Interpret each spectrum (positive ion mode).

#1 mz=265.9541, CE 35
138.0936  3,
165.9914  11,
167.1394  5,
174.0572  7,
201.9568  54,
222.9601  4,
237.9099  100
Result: Likely inorganic or metal-containing ion. This scan alone may not settle the call. Eluted at 56.1 min.

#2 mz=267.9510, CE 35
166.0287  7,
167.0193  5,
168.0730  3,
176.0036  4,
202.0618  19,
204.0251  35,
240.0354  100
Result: Likely inorganic or metal-containing ion. This scan alone may not settle the call. Eluted at 56.1 min.

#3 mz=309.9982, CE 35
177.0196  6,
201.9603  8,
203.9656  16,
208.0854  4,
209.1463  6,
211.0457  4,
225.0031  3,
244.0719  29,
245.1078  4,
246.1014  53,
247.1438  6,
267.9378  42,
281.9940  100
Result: Likely inorganic or metal-containing ion. This scan alone may not settle the call. Eluted at 56.1 min.

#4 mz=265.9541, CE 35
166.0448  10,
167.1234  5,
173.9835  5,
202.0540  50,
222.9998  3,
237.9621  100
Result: Likely inorganic or metal-containing ion. This scan alone may not settle the call. Eluted at 56.1 min.

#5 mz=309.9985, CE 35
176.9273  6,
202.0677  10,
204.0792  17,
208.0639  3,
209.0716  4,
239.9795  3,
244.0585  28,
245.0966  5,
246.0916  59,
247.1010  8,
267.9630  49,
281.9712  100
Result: Likely inorganic or metal-containing ion. This scan alone may not settle the call. Eluted at 56.1 min.

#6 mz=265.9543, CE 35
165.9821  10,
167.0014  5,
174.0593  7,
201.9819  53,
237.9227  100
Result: Likely inorganic or metal-containing ion. This scan alone may not settle the call. Eluted at 56.1 min.

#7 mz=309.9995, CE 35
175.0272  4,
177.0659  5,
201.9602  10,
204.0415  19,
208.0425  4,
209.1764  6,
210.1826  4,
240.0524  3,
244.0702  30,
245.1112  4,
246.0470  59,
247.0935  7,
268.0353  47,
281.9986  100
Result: Likely inorganic or metal-containing ion. This scan alone may not settle the call. Eluted at 56.2 min.

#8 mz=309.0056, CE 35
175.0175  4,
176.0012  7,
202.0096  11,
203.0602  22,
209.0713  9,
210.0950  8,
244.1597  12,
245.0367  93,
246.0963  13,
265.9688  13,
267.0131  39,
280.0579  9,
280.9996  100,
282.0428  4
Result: Likely inorganic or metal-containing ion. This scan alone may not settle the call. Eluted at 56.2 min.

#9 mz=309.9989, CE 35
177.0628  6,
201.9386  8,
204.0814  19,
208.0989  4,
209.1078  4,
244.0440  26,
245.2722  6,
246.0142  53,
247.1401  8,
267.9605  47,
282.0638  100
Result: Likely inorganic or metal-containing ion. This scan alone may not settle the call. Eluted at 56.2 min.

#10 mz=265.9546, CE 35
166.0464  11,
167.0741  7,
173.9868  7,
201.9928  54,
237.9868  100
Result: Likely inorganic or metal-containing ion. This scan alone may not settle the call. Eluted at 56.2 min.

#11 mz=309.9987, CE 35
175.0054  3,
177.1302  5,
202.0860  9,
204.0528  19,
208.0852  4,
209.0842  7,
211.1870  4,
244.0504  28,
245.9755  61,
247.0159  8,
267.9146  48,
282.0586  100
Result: Likely inorganic or metal-containing ion. This scan alone may not settle the call. Eluted at 56.2 min.

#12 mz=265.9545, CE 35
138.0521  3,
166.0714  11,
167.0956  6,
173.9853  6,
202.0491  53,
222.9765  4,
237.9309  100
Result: Likely inorganic or metal-containing ion. This scan alone may not settle the call. Eluted at 56.2 min.

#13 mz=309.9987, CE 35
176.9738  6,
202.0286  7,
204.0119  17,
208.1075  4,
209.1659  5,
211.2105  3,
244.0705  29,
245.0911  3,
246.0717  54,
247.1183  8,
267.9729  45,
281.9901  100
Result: Likely inorganic or metal-containing ion. This scan alone may not settle the call. Eluted at 56.2 min.

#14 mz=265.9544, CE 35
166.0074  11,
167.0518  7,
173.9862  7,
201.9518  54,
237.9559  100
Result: Likely inorganic or metal-containing ion. This scan alone may not settle the call. Eluted at 56.3 min.

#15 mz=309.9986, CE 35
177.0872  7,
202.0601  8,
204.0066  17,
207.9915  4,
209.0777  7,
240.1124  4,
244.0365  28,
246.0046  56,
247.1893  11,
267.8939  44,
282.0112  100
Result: Likely inorganic or metal-containing ion. This scan alone may not settle the call. Eluted at 56.3 min.

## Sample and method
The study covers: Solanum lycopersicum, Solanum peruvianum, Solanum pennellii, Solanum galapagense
MS platform: LTQ-FT (Thermo Fisher Scientific)
Sample metadata: cultivar: LA0716; tissue: fruit; organism: Solanum pennellii
Study: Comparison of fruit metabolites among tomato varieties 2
